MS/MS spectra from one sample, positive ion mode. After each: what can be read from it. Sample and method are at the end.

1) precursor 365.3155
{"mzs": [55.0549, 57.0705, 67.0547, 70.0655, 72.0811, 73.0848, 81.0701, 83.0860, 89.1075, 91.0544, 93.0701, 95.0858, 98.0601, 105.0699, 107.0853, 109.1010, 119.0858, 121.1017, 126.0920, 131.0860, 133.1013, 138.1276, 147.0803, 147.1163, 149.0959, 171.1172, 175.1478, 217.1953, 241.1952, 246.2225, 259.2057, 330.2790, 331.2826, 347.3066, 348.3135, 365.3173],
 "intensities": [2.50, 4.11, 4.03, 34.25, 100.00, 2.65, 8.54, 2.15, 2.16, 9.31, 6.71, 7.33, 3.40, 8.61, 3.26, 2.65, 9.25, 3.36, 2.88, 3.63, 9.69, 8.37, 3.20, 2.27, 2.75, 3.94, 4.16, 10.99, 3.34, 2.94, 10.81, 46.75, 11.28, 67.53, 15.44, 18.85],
 "assignment": ["", "C4H9+", "C5H7+", "C4H8N+", "C4H10N+", "", "C6H9+", "", "", "C7H7+", "C7H9+", "C7H11+", "", "C8H9+", "", "", "C9H11+", "", "", "", "C10H13+", "C9H16N+", "", "", "", "", "C13H19+", "C16H25+", "", "", "", "C22H36NO+ loss of H2O + NH3", "", "C22H39N2O+ loss of H2O", "C22H40N2O+•", "C22H41N2O2+ (precursor)"]}
-> Tentatively the lipid FA 18:3;O amide of putrescine (C22H40N2O2, [M+H]+). Retention time: 261 s.

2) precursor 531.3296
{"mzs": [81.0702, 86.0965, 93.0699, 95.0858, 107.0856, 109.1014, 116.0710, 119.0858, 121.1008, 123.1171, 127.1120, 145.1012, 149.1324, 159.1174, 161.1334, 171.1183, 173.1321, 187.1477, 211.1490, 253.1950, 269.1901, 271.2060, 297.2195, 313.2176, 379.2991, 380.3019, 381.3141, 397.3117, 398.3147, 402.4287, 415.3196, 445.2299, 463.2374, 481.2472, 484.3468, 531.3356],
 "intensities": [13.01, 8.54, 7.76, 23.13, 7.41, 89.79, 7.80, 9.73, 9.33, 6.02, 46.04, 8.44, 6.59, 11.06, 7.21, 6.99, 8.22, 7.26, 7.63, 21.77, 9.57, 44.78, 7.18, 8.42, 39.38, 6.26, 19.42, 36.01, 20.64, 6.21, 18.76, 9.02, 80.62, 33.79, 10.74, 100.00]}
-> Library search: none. Formula: undetermined. By mass alone: 173.1321 C13H17+, 161.1334 C12H17+, 159.1174 C12H15+, 149.1324 C11H17+, 145.1012 C11H13+, 123.1171 C9H15+, 121.1008 C9H13+, 119.0858 C9H11+, 116.0710 C5H10NO2+, 109.1014 C8H13+, 107.0856 C8H11+, 95.0858 C7H11+, 93.0699 C7H9+, 86.0965 C5H12N+, 81.0702 C6H9+. Retention time: 255 s.

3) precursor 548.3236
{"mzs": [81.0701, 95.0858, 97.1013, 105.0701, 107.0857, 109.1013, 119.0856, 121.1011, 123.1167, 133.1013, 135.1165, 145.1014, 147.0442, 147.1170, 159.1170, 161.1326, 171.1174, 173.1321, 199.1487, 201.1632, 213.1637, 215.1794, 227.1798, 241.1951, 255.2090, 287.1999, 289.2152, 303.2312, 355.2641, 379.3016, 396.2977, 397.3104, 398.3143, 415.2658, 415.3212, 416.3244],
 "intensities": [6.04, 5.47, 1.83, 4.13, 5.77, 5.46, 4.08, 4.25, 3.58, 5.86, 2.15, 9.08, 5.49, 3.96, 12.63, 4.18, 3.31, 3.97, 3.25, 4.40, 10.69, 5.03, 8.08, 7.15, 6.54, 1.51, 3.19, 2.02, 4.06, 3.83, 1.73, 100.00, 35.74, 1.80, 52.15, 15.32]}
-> C27H50NO8S+; most likely C27H46O8S as [M+NH4]+. No structure assigned. Retention time: 264 s.

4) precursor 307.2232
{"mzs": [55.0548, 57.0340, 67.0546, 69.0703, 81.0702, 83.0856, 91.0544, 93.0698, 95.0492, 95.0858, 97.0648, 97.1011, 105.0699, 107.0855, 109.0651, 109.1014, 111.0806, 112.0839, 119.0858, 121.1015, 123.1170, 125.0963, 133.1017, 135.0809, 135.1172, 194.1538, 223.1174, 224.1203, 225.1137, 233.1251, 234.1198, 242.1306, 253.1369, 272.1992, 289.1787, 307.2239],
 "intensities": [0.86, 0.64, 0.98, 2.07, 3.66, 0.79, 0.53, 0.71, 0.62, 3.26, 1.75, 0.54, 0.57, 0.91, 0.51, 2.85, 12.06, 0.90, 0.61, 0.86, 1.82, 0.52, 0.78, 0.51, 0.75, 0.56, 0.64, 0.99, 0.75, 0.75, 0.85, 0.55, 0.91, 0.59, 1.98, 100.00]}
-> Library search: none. Formula: undetermined. By mass alone: 123.1170 C9H15+, 109.1014 C8H13+, 107.0855 C8H11+, 95.0858 C7H11+, 93.0698 C7H9+, 83.0856 C6H11+, 81.0702 C6H9+, 69.0703 C5H9+, 67.0546 C5H7+, 57.0340 C3H5O+, 55.0548 C4H7+. Retention time: 256 s.

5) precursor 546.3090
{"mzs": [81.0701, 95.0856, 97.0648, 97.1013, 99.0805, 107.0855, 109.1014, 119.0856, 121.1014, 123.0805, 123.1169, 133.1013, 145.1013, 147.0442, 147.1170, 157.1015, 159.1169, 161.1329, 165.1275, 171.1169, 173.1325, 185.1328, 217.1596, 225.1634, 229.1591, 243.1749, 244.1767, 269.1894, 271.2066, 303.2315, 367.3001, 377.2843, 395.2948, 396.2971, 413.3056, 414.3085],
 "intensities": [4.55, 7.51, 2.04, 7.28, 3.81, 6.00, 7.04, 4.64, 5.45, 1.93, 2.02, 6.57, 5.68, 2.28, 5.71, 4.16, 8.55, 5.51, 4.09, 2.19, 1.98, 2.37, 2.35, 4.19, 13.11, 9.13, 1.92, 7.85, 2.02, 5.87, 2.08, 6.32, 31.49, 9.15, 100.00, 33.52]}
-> Ion formula probably C27H48NO8S+. Retention time: 255 s.

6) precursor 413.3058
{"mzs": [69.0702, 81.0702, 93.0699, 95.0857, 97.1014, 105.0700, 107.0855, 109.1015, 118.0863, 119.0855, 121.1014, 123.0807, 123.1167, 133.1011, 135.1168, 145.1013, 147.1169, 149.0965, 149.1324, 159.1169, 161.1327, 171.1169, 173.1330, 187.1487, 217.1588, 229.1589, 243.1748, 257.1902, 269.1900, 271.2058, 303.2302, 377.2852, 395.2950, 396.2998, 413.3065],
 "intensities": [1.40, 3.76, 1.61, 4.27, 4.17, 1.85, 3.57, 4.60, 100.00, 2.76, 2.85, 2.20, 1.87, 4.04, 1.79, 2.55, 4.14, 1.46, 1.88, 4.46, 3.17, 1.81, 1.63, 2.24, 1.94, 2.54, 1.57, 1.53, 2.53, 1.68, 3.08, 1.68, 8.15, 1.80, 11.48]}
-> Ion formula C27H41O3+; adduct and structure open. Much of the strong signal is not assigned to this ion. Retention time: 254 s.

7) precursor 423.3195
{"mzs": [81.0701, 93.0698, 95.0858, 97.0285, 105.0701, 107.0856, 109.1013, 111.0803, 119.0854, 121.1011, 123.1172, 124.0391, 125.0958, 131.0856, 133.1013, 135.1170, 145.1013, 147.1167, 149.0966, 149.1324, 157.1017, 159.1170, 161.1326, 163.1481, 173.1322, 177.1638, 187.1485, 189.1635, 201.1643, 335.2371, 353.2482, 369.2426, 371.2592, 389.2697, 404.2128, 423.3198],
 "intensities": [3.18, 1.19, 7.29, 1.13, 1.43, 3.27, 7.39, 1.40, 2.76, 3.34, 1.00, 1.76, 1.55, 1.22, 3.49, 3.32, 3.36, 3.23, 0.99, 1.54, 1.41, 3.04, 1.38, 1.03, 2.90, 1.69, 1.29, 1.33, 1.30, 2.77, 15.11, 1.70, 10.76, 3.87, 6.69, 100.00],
 "assignment": ["C6H9+", "C7H9+", "C7H11+", "C5H5O2+", "C8H9+", "C8H11+", "C8H13+", "C7H11O+", "C9H11+", "C9H13+", "C9H15+", "C6H6NO2+", "C8H13O+", "C10H11+", "C10H13+", "C10H15+", "C11H13+", "C11H15+", "C10H13O+", "C11H17+", "C12H13+", "C12H15+", "C12H17+", "C12H19+", "C13H17+", "C13H21+", "C14H19+", "C14H21+", "C15H21+", "", "", "", "", "", "", "C22H44N2NaO4+ (precursor)"]}
-> C22H44N2NaO4+; most likely C22H44N2O4 as [M+Na]+. No structure assigned. This ion alone may not settle the call. Retention time: 249 s.

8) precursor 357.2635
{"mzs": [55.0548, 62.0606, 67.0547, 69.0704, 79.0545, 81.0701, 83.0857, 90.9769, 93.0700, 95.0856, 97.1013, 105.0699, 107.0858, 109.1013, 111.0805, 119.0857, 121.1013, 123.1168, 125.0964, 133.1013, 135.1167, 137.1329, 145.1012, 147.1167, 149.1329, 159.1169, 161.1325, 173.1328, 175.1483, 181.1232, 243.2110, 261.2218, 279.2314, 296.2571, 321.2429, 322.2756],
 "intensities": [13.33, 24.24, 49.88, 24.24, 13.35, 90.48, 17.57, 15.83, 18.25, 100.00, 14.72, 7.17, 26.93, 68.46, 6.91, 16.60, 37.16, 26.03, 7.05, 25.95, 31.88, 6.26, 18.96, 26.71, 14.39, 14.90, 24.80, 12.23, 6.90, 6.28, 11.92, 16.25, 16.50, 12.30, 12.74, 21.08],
 "assignment": ["C4H7+", "", "C5H7+", "C5H9+", "C6H7+", "C6H9+", "C6H11+", "", "C7H9+", "C7H11+", "C7H13+", "C8H9+", "C8H11+", "C8H13+", "C7H11O+", "C9H11+", "C9H13+", "C9H15+", "C8H13O+", "C10H13+", "C10H15+", "C10H17+", "C11H13+", "C11H15+", "C11H17+", "C12H15+", "C12H17+", "C13H17+", "C13H19+", "C11H17O2+", "C18H27+", "C18H29O+ loss of C2H8O4", "C18H31O2+ loss of C2H6O3", "", "C20H33O3+ loss of 2 H2O", ""]}
-> C20H37O5+; most likely C20H36O5 as [M+H]+. No structure assigned. Retention time: 253 s.

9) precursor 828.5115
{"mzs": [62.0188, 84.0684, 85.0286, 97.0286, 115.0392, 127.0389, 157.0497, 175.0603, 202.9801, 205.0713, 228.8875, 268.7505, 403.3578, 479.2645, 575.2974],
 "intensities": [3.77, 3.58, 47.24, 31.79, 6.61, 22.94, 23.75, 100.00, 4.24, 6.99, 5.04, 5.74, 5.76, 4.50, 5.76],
 "assignment": ["", "", "C4H5O2+", "C5H5O2+", "C5H7O3+", "C6H7O3+", "C7H9O4+", "C7H11O5+", "", "C8H13O6+", "", "", "C27H47O2+", "C26H39O8+", ""]}
-> C43H74NO14+; most likely C43H70O14 as [M+NH4]+. No structure assigned. Retention time: 263 s.

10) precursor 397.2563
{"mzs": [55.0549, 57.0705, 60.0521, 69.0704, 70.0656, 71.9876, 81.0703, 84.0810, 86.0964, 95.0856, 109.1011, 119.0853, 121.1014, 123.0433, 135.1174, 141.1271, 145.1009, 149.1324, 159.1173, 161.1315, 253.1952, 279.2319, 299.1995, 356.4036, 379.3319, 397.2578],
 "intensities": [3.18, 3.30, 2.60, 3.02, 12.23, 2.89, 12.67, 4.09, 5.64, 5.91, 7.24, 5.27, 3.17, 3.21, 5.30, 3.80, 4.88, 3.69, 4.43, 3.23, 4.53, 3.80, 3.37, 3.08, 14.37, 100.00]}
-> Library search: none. Formula: undetermined. By mass alone: 159.1173 C12H15+, 149.1324 C11H17+, 145.1009 C11H13+, 135.1174 C10H15+, 121.1014 C9H13+, 119.0853 C9H11+, 109.1011 C8H13+, 95.0856 C7H11+, 86.0964 C5H12N+, 84.0810 C5H10N+, 81.0703 C6H9+, 70.0656 C4H8N+, 69.0704 C5H9+, 57.0705 C4H9+, 55.0549 C4H7+. Commonly read as 86.0964 (leucine or isoleucine immonium), 84.0810 (lysine or pipecolate immonium), 70.0656 (proline immonium), though other structures fit. Retention time: 253 s.

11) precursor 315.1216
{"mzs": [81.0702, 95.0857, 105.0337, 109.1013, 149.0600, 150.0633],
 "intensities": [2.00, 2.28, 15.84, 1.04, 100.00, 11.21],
 "assignment": ["", "", "C7H5O+", "", "C9H9O2+", ""]}
-> Tentatively Diethylene glycol dibenzoate, O=C(OCCOCCOC(=O)c1ccccc1)c1ccccc1 (C18H18O5, [M+H]+). Retention time: 262 s.
Candidates for C18H18O5 [M+H]+, with the chance of each: 52% Diethylene glycol dibenzoate, O=C(OCCOCCOC(=O)c1ccccc1)c1ccccc1 | 48% not listed

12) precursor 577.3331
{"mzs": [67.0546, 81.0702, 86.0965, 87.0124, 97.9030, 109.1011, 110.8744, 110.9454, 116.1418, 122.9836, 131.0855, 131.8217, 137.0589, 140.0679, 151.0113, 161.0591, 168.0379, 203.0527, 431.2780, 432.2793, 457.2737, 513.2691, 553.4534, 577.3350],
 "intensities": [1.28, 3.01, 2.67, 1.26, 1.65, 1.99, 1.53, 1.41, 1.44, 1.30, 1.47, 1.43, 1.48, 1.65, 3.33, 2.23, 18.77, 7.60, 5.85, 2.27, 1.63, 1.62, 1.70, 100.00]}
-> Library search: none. Formula: undetermined. By mass alone: 131.0855 C10H11+, 109.1011 C8H13+, 86.0965 C5H12N+, 81.0702 C6H9+, 67.0546 C5H7+. Retention time: 258 s.

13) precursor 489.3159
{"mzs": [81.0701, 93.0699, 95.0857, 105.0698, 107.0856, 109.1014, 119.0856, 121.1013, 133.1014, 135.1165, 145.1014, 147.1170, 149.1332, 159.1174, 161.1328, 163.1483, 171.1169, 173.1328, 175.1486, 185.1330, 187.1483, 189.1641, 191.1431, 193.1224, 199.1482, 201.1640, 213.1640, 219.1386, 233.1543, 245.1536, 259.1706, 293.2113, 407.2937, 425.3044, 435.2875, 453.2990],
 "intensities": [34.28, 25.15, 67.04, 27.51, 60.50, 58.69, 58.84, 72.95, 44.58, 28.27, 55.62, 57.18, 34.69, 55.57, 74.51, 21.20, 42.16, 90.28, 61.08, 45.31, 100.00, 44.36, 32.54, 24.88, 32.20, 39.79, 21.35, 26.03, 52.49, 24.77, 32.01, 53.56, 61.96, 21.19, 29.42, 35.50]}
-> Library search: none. Ranked ion formulas (unconfirmed): C28H45N2O3S+ 0.13; C24H45N2O8+ 0.09. By mass alone: 173.1328 C13H17+, 171.1169 C13H15+, 163.1483 C12H19+, 161.1328 C12H17+, 159.1174 C12H15+, 149.1332 C11H17+, 147.1170 C11H15+, 145.1014 C11H13+, 135.1165 C10H15+, 133.1014 C10H13+, 121.1013 C9H13+, 119.0856 C9H11+, 109.1014 C8H13+, 107.0856 C8H11+, 105.0698 C8H9+, 95.0857 C7H11+, 93.0699 C7H9+, 81.0701 C6H9+. Retention time: 261 s.

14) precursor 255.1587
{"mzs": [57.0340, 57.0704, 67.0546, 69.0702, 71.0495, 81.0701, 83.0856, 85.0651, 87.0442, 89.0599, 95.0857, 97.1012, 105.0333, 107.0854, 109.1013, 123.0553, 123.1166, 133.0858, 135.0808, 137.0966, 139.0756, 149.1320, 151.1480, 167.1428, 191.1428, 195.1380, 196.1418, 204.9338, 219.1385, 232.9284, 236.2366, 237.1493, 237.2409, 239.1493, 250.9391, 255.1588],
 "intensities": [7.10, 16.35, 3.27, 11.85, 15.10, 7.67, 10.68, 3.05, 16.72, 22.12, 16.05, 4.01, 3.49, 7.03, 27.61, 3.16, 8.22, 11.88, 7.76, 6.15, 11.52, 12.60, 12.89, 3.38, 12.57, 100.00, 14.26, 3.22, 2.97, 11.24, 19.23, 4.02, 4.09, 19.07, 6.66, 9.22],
 "assignment": ["C3H5O+", "C4H9+", "", "C5H9+", "C4H7O+", "C6H9+", "C6H11+", "", "C4H7O2+", "", "C7H11+", "C7H13+", "", "C8H11+", "C8H13+", "", "C9H15+", "", "C9H11O+", "C9H13O+", "C8H11O2+", "C11H17+", "C11H19+", "", "C13H19O+ loss of CH2O2 + H2O", "C12H19O2+ loss of C2H4O2", "", "", "", "", "", "C14H21O3+ loss of H2O", "", "", "", "C14H23O4+ (precursor)"]}
-> C14H23O4+; most likely C14H22O4 as [M+H]+. No structure assigned. Retention time: 253 s.

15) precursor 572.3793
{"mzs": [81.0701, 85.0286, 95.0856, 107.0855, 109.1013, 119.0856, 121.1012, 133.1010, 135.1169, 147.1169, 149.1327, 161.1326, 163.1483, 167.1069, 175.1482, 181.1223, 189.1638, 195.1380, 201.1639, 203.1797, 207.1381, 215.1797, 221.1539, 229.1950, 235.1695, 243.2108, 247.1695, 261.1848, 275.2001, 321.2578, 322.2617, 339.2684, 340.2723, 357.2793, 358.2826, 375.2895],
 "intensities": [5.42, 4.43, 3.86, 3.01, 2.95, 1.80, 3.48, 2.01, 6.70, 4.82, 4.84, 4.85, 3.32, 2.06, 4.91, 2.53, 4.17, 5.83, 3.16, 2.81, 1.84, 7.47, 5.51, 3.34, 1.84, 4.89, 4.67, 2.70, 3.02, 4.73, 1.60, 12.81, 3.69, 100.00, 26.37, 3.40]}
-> Ion formula C30H54NO9+; adduct and structure open. Much of the strong signal is not assigned to this ion. Retention time: 258 s.

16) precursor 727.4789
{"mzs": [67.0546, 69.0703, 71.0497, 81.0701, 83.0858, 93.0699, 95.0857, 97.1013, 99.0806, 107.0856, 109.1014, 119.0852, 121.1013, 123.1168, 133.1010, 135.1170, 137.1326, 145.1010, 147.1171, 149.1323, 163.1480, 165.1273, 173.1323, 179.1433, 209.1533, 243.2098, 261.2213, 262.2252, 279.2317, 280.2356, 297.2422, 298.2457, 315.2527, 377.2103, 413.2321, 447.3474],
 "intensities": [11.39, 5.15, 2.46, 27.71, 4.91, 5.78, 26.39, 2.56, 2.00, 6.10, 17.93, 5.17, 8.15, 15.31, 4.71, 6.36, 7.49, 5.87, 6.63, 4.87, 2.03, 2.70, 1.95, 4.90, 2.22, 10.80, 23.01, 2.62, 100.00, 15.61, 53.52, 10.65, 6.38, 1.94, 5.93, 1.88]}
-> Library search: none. Ranked ion formulas (unconfirmed): C43H67O9+ 0.39. By mass alone: 147.1171 C11H15+, 145.1010 C11H13+, 137.1326 C10H17+, 135.1170 C10H15+, 123.1168 C9H15+, 121.1013 C9H13+, 119.0852 C9H11+, 109.1014 C8H13+, 107.0856 C8H11+, 95.0857 C7H11+, 93.0699 C7H9+, 81.0701 C6H9+, 69.0703 C5H9+, 67.0546 C5H7+. Retention time: 258 s.

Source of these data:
Sample origin: Mus musculus
MS platform: QExactive
Preparation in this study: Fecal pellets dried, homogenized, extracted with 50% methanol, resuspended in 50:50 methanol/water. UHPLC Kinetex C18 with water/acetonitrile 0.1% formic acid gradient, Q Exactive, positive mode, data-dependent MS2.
Sample: material: feces; time: 1 week; strain: DBA/2J
Project: Mouse Paroxetine administration
Repository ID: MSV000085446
